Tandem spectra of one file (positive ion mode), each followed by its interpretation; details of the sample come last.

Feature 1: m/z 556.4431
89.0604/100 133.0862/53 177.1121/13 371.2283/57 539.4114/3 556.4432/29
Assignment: Likely Octaethylene glycol monododecyl ether, CCCCCCCCCCCCOCCOCCOCCOCCOCCOCCOCCOCCO or a close isomer (C28H58O9, [M+NH4]+). Class: Organooxygen compounds. Eluted at 322 s.
Peak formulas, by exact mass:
- 556.4432: precursor
- 371.2283: C16H35O9+
- 177.1121: C8H17O4+
- 133.0862: C6H13O3+
- 89.0604: C4H9O2+
Candidates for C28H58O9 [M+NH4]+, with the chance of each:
- Octaethylene glycol monododecyl ether, CCCCCCCCCCCCOCCOCCOCCOCCOCCOCCOCCOCCO, p=0.75
- other, p=0.25

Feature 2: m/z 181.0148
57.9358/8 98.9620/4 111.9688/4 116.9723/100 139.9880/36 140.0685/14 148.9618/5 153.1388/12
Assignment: Reads as inorganic or metal-containing ion. Eluted at 325 s.

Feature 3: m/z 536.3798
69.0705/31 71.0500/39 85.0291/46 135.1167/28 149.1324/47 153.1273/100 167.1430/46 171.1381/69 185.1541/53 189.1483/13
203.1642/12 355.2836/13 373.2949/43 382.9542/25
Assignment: C27H54NO9+; most likely C27H50O9 as [M+NH4]+. No structure assigned. This scan alone may not settle the call. Eluted at 326 s.
Peak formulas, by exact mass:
- 373.2949: C21H41O5+
- 355.2836: C21H39O4+
- 203.1642: C11H23O3+
- 189.1483: C10H21O3+
- 185.1541: C11H21O2+
- 171.1381: C10H19O2+
- 167.1430: C11H19O+
- 153.1273: C10H17O+
- 149.1324: C11H17+
- 135.1167: C10H15+
- 85.0291: C4H5O2+
- 71.0500: C4H7O+
- 69.0705: C5H9+

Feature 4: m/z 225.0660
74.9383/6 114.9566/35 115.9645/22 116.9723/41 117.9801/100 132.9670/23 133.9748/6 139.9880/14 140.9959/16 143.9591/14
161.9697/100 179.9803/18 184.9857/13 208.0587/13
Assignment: Reads as inorganic or metal-containing ion. Eluted at 327 s.

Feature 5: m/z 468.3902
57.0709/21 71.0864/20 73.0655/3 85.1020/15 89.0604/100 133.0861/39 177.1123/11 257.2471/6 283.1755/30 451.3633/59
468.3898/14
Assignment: [M+NH4]+ of C24H50O7; a weak lead is Hexaethylene glycol monododecyl ether, CCCCCCCCCCCCOCCOCCOCCOCCOCCOCCO or something close to it. Class: Organooxygen compounds. Eluted at 328 s.
Peak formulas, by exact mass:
- 468.3898: precursor
- 451.3633: C24H51O7+
- 283.1755: C12H27O7+
- 257.2471: C16H33O2+
- 85.1020: C6H13+
- 71.0864: C5H11+
- 57.0709: C4H9+
Candidates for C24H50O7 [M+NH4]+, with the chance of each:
- Hexaethylene glycol monododecyl ether, CCCCCCCCCCCCOCCOCCOCCOCCOCCOCCO, p=0.38
- other, p=0.62

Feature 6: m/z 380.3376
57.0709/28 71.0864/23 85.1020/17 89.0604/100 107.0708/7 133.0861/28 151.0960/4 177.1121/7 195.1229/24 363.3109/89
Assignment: Likely 3,6,9,12-Tetraoxatetracosan-1-ol, CCCCCCCCCCCCOCCOCCOCCOCCO or a close isomer (C20H42O5, [M+NH4]+). Class: Organooxygen compounds. Eluted at 328 s.
Peak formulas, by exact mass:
- 363.3109: C20H43O5+
- 195.1229: C8H19O5+
- 107.0708: C4H11O3+
- 85.1020: C6H13+
- 71.0864: C5H11+
- 57.0709: C4H9+
Candidates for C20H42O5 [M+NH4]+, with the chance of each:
- 3,6,9,12-Tetraoxatetracosan-1-ol, CCCCCCCCCCCCOCCOCCOCCOCCO, p=0.78
- 2-[2-[2-[2-(5-methylundecoxy)ethoxy]ethoxy]ethoxy]ethanol, CCCCCCC(C)CCCCOCCOCCOCCOCCO, p=0.05
- other, p=0.17

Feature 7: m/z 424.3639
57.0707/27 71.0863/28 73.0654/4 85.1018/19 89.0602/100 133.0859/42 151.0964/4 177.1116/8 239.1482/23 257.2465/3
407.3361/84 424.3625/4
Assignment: Likely Laureth-5, CCCCCCCCCCCCOCCOCCOCCOCCOCCO or a close isomer (C22H46O6, [M+NH4]+). Class: Organooxygen compounds. Eluted at 328 s.
Peak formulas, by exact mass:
- 424.3625: precursor
- 407.3361: C22H47O6+
- 239.1482: C10H23O6+
- 151.0964: C6H15O4+
- 85.1018: C6H13+
- 73.0654: C4H9O+
- 71.0863: C5H11+
- 57.0707: C4H9+
Candidates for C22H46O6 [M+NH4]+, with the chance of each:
- Laureth-5, CCCCCCCCCCCCOCCOCCOCCOCCOCCO, p=0.75
- other, p=0.25

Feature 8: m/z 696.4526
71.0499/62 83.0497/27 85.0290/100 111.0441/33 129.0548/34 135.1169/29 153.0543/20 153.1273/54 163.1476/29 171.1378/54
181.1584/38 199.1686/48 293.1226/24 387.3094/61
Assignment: [M+NH4]+ of C34H62O13; a weak lead is CCCCCCCCCC(CC(=O)OC(CCCCCCC)CC(=O)O)OC1OC(C)C(O)C(O)C1OC1OC(C)C(O)C(O)C1O or something close to it. Class: Fatty Acyls. Eluted at 328 s.
Peak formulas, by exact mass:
- 293.1226: C12H21O8+
- 199.1686: C12H23O2+
- 181.1584: C12H21O+
- 171.1378: C10H19O2+
- 163.1476: C12H19+
- 153.1273: C10H17O+
- 153.0543: C8H9O3+
- 135.1169: C10H15+
- 129.0548: C6H9O3+
- 111.0441: C6H7O2+
- 85.0290: C4H5O2+
- 83.0497: C5H7O+
- 71.0499: C4H7O+
Candidates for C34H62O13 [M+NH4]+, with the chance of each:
- CCCCCCCCCC(CC(=O)OC(CCCCCCC)CC(=O)O)OC1OC(C)C(O)C(O)C1OC1OC(C)C(O)C(O)C1O, p=0.08
- CCCCCCCCCC(CC(=O)O)OC(=O)CC(CCCCCCC)OC1OC(C)C(O)C(O)C1OC1OC(C)C(O)C(O)C1O, p=0.05
- other, p=0.87

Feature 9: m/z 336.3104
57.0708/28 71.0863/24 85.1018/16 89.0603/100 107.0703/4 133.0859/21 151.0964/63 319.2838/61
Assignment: Likely Triethylene Glycol Monododecyl Ether, CCCCCCCCCCCCOCCOCCOCCO or a close isomer (C18H38O4, [M+NH4]+). Class: Organooxygen compounds. Eluted at 330 s.
Peak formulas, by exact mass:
- 319.2838: C18H39O4+
- 151.0964: C6H15O4+
- 107.0703: C4H11O3+
- 85.1018: C6H13+
- 71.0863: C5H11+
- 57.0708: C4H9+
Candidates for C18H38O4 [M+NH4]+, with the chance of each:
- Triethylene Glycol Monododecyl Ether, CCCCCCCCCCCCOCCOCCOCCO, p=0.78
- 2-[2-[2-(10-methylundecoxy)ethoxy]ethoxy]ethanol, CC(C)CCCCCCCCCOCCOCCOCCO, p=0.03
- other, p=0.19

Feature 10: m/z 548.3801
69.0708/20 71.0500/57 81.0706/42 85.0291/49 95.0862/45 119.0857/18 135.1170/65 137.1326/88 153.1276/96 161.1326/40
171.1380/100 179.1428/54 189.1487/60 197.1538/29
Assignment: C28H54NO9+; most likely C28H50O9 as [M+NH4]+. No structure assigned. Class: Fatty Acyls. Eluted at 331 s.
Peak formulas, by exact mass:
- 197.1538: C12H21O2+
- 189.1487: C10H21O3+
- 179.1428: C12H19O+
- 171.1380: C10H19O2+
- 161.1326: C12H17+
- 153.1276: C10H17O+
- 137.1326: C10H17+
- 135.1170: C10H15+
- 119.0857: C9H11+
- 95.0862: C7H11+
- 85.0291: C4H5O2+
- 81.0706: C6H9+
- 71.0500: C4H7O+
- 69.0708: C5H9+
Candidates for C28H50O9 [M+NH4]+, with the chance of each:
- CCCCCCC=CCC(CC(=O)OC(CCCCCCC)CC(=O)O)OC1OC(C)C(O)C(O)C1O, p=0.29
- CCCCCCC=CCC(CC(=O)O)OC(=O)CC(CCCCCCC)OC1OC(C)C(O)C(O)C1O (in silico), p=0.04
- other, p=0.67

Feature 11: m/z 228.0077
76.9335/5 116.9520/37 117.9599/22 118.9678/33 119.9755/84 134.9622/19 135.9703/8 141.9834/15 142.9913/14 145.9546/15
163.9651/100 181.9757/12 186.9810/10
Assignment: Reads as inorganic or metal-containing ion. Eluted at 334 s.

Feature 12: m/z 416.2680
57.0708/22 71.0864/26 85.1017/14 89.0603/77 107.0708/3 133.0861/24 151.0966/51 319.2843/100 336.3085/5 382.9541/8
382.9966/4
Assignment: [M+NH4]+ of C18H38O7S; a weak lead is 2-[2-(2-dodecoxyethoxy)ethoxy]ethyl hydrogen sulfate, CCCCCCCCCCCCOCCOCCOCCOS(=O)(=O)O or something close to it. Class: Organic sulfuric acids and derivatives. Eluted at 336 s.
Peak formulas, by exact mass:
- 319.2843: C18H39O4+
- 151.0966: C6H15O4+
- 133.0861: C6H13O3+
- 89.0603: C4H9O2+
- 85.1017: C6H13+
- 71.0864: C5H11+
- 57.0708: C4H9+
Candidates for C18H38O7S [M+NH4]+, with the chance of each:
- 2-[2-(2-dodecoxyethoxy)ethoxy]ethyl hydrogen sulfate, CCCCCCCCCCCCOCCOCCOCCOS(=O)(=O)O, p=0.69
- other, p=0.31

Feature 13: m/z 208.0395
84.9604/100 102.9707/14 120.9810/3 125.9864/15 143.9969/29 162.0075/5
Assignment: Reads as calcium adduct ion (CaC7H10N3O2+). Eluted at 337 s.

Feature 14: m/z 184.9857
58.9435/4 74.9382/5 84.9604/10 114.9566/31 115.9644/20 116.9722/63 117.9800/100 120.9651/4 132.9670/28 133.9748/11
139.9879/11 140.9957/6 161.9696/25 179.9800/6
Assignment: Reads as inorganic or metal-containing ion. Eluted at 337 s.

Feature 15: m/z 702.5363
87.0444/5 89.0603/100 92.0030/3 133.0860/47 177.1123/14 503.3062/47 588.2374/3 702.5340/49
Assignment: C35H76NO12+; most likely C35H72O12 as [M+NH4]+. No structure assigned. Class: Organooxygen compounds. Eluted at 338 s.
Peak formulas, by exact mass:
- 702.5340: precursor
- 503.3062: C22H47O12+
- 177.1123: C8H17O4+
- 133.0860: C6H13O3+
- 89.0603: C4H9O2+
- 87.0444: C4H7O2+
Candidates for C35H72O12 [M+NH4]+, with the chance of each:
- CCCCCCCCCCCCCOCCOCCOCCOCCOCCOCCOCCOCCOCCOCCOCCO, p=0.46
- CC(C)CCCCCCCCCCOCCOCCOCCOCCOCCOCCOCCOCCOCCOCCOCCO, p=0.04
- other, p=0.50

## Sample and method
Species: Pseudomonas aeruginosa
MS platform: Q Exactive Focus
Preparation in this study: UHPLC-HRMS on a Q Exactive Focus in positive ionisation mode.
Study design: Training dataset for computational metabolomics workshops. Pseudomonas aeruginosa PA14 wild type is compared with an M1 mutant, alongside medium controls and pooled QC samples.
Strain: PA14
Method: UHPLC-HRMS Q Exactive Focus positive mode
Genotype: wild type
Study: PA M1 PA14 dataset workshop material
Tags: workshop, pseudomonas aeruginosa
